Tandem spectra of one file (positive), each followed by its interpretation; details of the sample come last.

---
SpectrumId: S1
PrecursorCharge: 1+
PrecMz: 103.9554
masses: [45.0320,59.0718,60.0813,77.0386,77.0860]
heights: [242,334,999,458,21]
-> No confident formula. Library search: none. RT = 3037 s

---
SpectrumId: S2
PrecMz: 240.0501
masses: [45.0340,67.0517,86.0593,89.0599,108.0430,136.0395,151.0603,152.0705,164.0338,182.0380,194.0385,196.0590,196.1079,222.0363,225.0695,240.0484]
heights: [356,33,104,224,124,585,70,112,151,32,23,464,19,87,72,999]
assignment: ["C2H5O+ (loss of C8H5NO5)",null,null,null,null,"C7H6NO2+ (loss of C3H4O4)",null,"C8H10NO2+ (loss of C2O4)","C8H6NO3+ (loss of C2H4O3)",null,null,null,null,null,null,"C10H10NO6+ precursor"]
-> Ion C10H10NO6+, likely [M+H]+ of C10H9NO6; structure open. A better scan would help confirm this. (p = 0.76). RT = 2961 s

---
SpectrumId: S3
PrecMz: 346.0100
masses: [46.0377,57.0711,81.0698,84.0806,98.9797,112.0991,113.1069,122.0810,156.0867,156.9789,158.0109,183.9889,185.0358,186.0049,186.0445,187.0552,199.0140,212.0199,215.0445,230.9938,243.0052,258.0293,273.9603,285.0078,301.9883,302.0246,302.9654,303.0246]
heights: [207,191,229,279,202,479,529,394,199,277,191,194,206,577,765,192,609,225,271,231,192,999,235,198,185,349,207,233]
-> By mass alone: 122.0810 C4H12NO3+, 113.1069 C6H13N2+, 84.0806 C5H10N+, 81.0698 C6H9+. No confident formula. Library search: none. RT = 3258 s

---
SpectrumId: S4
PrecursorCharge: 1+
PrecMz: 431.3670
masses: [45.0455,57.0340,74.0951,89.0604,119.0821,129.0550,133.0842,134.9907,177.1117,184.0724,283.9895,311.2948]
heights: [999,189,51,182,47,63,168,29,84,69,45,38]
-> By mass alone: 129.0550 C6H9O3+, 89.0604 C4H9O2+, 57.0340 C3H5O+. No confident formula. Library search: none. RT = 3313 s

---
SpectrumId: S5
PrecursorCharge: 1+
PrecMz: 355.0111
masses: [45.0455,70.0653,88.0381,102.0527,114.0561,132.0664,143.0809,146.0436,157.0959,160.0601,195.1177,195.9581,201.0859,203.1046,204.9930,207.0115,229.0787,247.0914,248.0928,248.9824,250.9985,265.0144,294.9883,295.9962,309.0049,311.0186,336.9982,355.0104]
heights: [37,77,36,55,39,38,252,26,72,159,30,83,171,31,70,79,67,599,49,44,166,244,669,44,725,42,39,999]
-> Precursor loses CH2O2 to 309.0049. By mass alone: 143.0809 C6H11N2O2+, 70.0653 C4H8N+. No confident formula. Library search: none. RT = 3151 s

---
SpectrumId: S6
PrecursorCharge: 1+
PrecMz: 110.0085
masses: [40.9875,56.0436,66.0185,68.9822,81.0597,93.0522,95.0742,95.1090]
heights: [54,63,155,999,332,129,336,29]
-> Reads as inorganic or metal-containing ion. A better scan would help confirm this. (p = 0.73). RT = 2990 s

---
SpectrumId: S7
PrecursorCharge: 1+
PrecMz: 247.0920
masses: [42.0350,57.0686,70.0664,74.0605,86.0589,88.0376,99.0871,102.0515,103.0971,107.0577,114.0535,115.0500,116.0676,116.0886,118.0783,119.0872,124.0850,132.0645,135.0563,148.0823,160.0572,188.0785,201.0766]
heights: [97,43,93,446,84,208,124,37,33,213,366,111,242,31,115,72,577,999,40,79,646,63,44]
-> Composition C9H15N2O6+; not identified further. A better scan would help confirm this. RT = 3141 s

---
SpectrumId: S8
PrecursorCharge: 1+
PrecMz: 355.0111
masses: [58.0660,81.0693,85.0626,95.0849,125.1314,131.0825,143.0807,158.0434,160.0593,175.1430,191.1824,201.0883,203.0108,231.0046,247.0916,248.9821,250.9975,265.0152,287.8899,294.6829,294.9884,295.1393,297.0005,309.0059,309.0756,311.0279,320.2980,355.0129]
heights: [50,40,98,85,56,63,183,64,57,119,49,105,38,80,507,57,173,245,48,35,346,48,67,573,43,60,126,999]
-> Best ion formula, uncertain: C14H16BrN2O2S+. A better scan would help confirm this. RT = 3119 s

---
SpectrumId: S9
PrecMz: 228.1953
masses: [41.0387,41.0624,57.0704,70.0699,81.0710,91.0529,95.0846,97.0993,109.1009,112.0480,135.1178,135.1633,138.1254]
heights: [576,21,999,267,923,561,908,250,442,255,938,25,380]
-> Composition C13H26NO2+; not identified further. RT = 3273 s

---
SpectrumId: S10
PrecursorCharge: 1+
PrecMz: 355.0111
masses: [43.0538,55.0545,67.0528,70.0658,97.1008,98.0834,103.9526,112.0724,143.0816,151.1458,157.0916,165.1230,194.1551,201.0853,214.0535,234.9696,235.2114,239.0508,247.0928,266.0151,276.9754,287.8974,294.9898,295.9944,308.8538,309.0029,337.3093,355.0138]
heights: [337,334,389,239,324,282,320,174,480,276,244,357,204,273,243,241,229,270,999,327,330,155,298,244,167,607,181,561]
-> Precursor loses C2H4O2 to 294.9898. By mass alone: 97.1008 C7H13+, 70.0658 C4H8N+, 55.0545 C4H7+, 43.0538 C3H7+. No confident formula. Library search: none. RT = 3292 s

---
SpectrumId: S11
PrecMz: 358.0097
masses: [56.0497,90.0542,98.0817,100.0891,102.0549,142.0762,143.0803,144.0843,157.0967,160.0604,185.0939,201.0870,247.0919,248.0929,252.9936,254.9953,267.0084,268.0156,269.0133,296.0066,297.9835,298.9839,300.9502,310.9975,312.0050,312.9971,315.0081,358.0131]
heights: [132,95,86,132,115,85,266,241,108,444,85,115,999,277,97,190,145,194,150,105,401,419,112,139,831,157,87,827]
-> Precursor loses CH2O2 to 312.0050. By mass alone: 102.0549 C4H8NO2+, 90.0542 C3H8NO2+, 56.0497 C3H6N+. No confident formula. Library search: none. RT = 3129 s

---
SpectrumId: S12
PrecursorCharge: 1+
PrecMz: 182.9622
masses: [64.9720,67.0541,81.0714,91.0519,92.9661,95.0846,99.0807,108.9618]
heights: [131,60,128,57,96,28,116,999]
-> Reads as inorganic or metal-containing ion. (p = 0.80). RT = 3072 s

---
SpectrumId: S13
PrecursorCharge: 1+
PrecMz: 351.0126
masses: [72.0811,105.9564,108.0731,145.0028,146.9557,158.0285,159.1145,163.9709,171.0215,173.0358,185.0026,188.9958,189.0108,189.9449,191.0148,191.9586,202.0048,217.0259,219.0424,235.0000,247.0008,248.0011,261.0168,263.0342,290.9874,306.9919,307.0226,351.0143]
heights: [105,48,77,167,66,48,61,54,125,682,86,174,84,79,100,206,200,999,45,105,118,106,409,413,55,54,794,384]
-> Precursor loses CO2 to 307.0226. By mass alone: 72.0811 C4H10N+. No confident formula. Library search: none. RT = 3311 s

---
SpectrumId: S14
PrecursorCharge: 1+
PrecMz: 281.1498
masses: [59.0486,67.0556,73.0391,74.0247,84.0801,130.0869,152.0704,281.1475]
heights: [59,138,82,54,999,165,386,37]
assignment: ["C3H7O+",null,"C2H5N2O+",null,"C5H10N+ (loss of C9H11NO4)","C6H12NO2+ (loss of C8H9NO2)","C8H10NO2+ (loss of C6H11NO2)","C14H21N2O4+ precursor"]
-> Best ion formula, uncertain: C14H21N2O4+. (p = 0.62). RT = 2967 s

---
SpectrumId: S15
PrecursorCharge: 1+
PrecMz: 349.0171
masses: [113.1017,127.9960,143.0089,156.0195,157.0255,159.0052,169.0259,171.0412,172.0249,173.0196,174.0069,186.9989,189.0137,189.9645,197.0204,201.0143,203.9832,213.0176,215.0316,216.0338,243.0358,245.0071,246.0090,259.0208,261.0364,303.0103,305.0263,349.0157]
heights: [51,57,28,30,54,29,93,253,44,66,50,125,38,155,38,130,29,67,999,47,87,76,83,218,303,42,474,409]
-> Precursor loses CO2 to 305.0263. Candidate ion formulas, none certain: C9H10N4O9P+ (score 0.11, explains 93%). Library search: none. RT = 3308 s

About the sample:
Sample origin: Homo sapiens
Mass spectrometer: 6545 Q-TOF LC/MS
Dose: 5 uL injection
Dataset: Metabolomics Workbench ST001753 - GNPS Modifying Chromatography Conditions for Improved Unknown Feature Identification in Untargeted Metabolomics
